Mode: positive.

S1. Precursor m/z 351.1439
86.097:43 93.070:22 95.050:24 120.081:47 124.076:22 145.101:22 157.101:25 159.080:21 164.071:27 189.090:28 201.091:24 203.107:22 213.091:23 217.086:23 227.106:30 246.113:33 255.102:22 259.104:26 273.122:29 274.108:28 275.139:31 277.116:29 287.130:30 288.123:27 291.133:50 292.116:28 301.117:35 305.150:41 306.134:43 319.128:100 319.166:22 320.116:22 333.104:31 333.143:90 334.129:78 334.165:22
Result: Reads as calcium adduct ion (CaC13H26N3O4Na+). Retention time: 263 s.

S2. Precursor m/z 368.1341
69.034:37[C4H5O+] 99.045:31[C5H7O2+] 107.086:30[C8H11+] 109.065:33[C7H9O+] 110.060:30 137.060:32[C8H9O2+] 145.101:30[C11H13+] 157.101:40[C12H13+] 159.080:35[C11H11O+] 161.096:33[C11H13O+] 163.075:29[C10H11O2+] 173.096:38[C12H13O+ loss of C5H9NO7] 175.075:32 177.091:33[C11H13O2+ loss of C6H9NO6] 189.090:33 201.091:45[C13H13O2+ loss of C4H9NO6] 215.106:33[C14H15O2+ loss of C3H7NO6] 217.086:44[C13H13O3+ loss of C4H9NO5] 227.107:35[C15H15O2+ loss of C2H7NO6] 229.086:33[C14H13O3+ loss of C3H9NO5] 229.122:29[C15H17O2+ loss of C2H5NO6] 289.116:39[C12H19NO7+•] 290.103:37[C15H16NO5+ loss of C2H6O3] 304.120:32[C16H18NO5+ loss of CH2O2 + H2O] 305.104:32[C16H17O6+ loss of CH5NO2] 318.098:37[C16H16NO6+ loss of CH6O2] 322.135:100 335.124:67 336.108:40[C16H18NO7+ loss of CH4O] 336.144:44 337.140:31 349.137:63 350.120:68 350.163:60 351.150:42 368.134:47[C17H22NO8+ (precursor)]
Result: Ion formula probably C17H22NO8+. Retention time: 263 s.

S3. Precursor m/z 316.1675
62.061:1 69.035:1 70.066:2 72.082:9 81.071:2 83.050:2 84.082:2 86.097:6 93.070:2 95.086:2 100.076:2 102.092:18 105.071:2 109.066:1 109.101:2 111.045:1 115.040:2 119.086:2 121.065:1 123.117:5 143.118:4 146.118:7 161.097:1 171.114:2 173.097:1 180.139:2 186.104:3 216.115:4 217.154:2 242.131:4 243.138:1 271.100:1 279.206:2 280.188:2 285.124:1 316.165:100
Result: Low-mass fragments fit 171.114 C8H15N2O2+, 123.117 C9H15+, 121.065 C8H9O+, 119.086 C9H11+, 115.040 C5H7O3+, 111.045 C6H7O2+, 109.101 C8H13+, 109.066 C7H9O+, 105.071 C8H9+, 102.092 C5H12NO+, 100.076 C5H10NO+, 95.086 C7H11+, 93.070 C7H9+, 86.097 C5H12N+, 84.082 C5H10N+, 81.071 C6H9+, 72.082 C4H10N+, 70.066 C4H8N+. Often a marker: 86.097 (leucine or isoleucine immonium); isomers are possible. No confident formula. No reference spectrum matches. Retention time: 261 s.

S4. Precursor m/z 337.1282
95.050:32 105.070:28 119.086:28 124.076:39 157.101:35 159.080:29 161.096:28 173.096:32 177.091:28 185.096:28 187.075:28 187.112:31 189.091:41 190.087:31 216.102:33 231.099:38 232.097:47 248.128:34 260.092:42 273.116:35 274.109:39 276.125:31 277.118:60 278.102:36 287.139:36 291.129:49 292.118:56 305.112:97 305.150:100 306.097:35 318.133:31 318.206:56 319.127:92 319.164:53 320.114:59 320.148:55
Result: Ion formula probably C17H21O7+. Retention time: 266 s.

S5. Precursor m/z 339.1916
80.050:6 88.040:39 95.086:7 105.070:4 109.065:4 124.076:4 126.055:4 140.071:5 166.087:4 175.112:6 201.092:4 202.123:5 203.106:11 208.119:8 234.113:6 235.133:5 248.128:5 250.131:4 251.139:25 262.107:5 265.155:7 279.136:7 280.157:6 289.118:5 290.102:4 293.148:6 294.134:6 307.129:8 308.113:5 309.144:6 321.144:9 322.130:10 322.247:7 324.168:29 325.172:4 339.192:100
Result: Losses from the precursor: C2H7N to 294.134, C3H9NO2 to 248.128. Low-mass fragments fit 140.071 C7H10NO2+, 124.076 C7H10NO+, 109.065 C7H9O+, 105.070 C8H9+, 95.086 C7H11+, 88.040 C3H6NO2+, 80.050 C5H6N+. Tentative formulas, best first: C17H27N2O5+, score 0.33. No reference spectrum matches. Retention time: 261 s.

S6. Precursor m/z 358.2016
69.034:2[C4H5O+] 72.081:3[C4H10N+] 79.055:3[C6H7+] 81.071:2[C6H9+] 83.050:3[C5H7O+] 84.081:4[C5H10N+] 86.097:3[C5H12N+] 93.070:4[C7H9+] 95.050:4[C6H7O+] 99.045:4[C5H7O2+] 105.070:3[C8H9+] 109.065:4[C7H9O+] 113.060:11[C6H9O2+] 121.065:3[C8H9O+] 124.076:2[C7H10NO+] 125.060:4[C7H9O2+] 126.055:2[C6H8NO2+] 140.071:2[C7H10NO2+] 148.112:54[C10H14N+] 149.116:3 157.102:3[C12H13+] 161.096:4[C11H13O+ loss of C10H15NO3] 173.096:3[C12H13O+ loss of C9H15NO3] 185.096:3[C13H13O+ loss of C8H15NO3] 201.091:3[C13H13O2+ loss of C8H15NO2] 203.070:2[C12H11O3+ loss of C9H17NO] 217.086:3[C13H13O3+ loss of C8H15NO] 241.122:2[C16H17O2+ loss of C5H11NO2] 262.108:3[C14H16NO4+ loss of C7H12] 277.108:3 313.112:3 313.147:3 326.121:3 341.146:3 345.131:3 358.202:100[C21H28NO4+ (precursor)]
Result: Ion formula probably C21H28NO4+. Retention time: 262 s.

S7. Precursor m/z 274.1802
69.071:2[C5H9+] 70.066:2[C4H8N+] 84.045:2[C4H6NO+ loss of C13H18O] 84.082:3[C5H10N+ loss of C12H14O2] 86.097:4[C5H12N+ loss of C12H12O2] 91.055:2[C7H7+ loss of C10H17NO2] 93.071:2[C7H9+ loss of C10H15NO2] 96.081:2[C6H10N+ loss of C11H14O2] 101.060:2[C5H9O2+ loss of C12H15N] 105.070:2[C8H9+ loss of C9H15NO2] 111.044:2[C6H7O2+ loss of C11H17N] 113.060:3[C6H9O2+ loss of C11H15N] 114.092:4[C6H12NO+ loss of C11H12O] 119.086:2[C9H11+ loss of C8H13NO2] 122.060:2[C7H8NO+ loss of C10H16O] 136.076:2[C8H10NO+ loss of C9H14O] 143.086:2[C11H11+ loss of C6H13NO2] 146.117:2[C7H16NO2+ loss of C10H8] 157.101:3[C12H13+ loss of C5H11NO2] 159.080:2[C11H11O+ loss of C6H13NO] 159.116:2 171.117:2[C13H15+ loss of C4H9NO2] 173.096:2[C12H13O+ loss of C5H11NO] 185.096:2[C13H13O+ loss of C4H11NO] 187.073:2 187.111:2 201.090:2 215.107:2[C14H15O2+ loss of C3H9N] 229.086:2 229.123:2[C15H17O2+ loss of C2H7N] 230.117:3 231.112:3 257.092:3 257.127:5 258.112:2 274.180:100[C17H24NO2+ (precursor)]
Result: Ion formula probably C17H24NO2+. Retention time: 266 s.

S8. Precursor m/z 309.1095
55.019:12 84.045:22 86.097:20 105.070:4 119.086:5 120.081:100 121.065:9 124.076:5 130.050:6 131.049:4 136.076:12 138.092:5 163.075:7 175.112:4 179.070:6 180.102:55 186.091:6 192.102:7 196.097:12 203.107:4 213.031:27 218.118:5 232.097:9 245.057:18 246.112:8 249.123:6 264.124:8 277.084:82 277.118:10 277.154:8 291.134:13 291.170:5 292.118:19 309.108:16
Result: Likely metal adduct ion. Retention time: 263 s.

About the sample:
Listed for the study as a whole: Synechococcus, environmental samples
Acquired on: Q Exactive
Method: Pos mode, MS2
Dataset: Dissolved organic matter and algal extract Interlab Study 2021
